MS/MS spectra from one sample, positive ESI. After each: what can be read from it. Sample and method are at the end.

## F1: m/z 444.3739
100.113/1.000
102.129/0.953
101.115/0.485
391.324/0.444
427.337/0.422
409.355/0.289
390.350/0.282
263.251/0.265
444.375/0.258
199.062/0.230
Fragments with one fitting formula: 102.129 C6H16N+, 100.113 C6H14N+. It comes off at 0.9 min.

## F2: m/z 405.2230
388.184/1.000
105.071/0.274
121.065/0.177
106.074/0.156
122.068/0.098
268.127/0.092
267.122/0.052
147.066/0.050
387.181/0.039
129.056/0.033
Fragments with one fitting formula: 105.071 C8H9+. Formula candidates: C18H33N2O8+ (score 0.17, explains 70%). It comes off at 0.5 min.

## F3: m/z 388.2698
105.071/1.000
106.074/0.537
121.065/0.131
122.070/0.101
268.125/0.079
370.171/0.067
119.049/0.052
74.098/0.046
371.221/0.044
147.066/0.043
Best ion formula, uncertain: C20H38NO6+. The call may need more than this one scan. Estimated probability 0.65. It comes off at 0.6 min.
Peak assignments: 105.071 C8H9+ | 119.049 C8H7O+ | 121.065 C8H9O+ | 147.066 C6H11O4+

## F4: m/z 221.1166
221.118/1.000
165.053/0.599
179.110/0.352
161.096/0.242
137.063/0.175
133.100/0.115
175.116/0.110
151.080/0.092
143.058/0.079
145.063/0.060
The ion is C13H17O3+. This scan alone may not settle the call. It comes off at 0.9 min.

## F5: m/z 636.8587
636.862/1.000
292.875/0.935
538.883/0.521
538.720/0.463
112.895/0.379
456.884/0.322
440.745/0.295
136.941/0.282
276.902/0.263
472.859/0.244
Reads as inorganic or metal-containing ion. Estimated probability 0.80. It comes off at 0.4 min.

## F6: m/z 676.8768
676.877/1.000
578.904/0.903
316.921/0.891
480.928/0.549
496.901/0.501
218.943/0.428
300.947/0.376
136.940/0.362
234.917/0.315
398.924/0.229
Reads as inorganic or metal-containing ion. Estimated probability 0.80. It comes off at 0.4 min.

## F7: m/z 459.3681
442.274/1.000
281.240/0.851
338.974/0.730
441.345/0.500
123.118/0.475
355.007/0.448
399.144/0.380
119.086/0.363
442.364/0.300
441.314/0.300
Fragments with one fitting formula: 123.118 C9H15+, 119.086 C9H11+. It comes off at 0.7 min.

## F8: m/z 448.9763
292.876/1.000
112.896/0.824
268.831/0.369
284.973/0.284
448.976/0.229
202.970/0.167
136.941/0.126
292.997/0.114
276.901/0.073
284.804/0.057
Reads as inorganic or metal-containing ion. Estimated probability 0.80. It comes off at 0.4 min.

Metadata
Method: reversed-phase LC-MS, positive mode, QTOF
Run type: pooled QC
Project: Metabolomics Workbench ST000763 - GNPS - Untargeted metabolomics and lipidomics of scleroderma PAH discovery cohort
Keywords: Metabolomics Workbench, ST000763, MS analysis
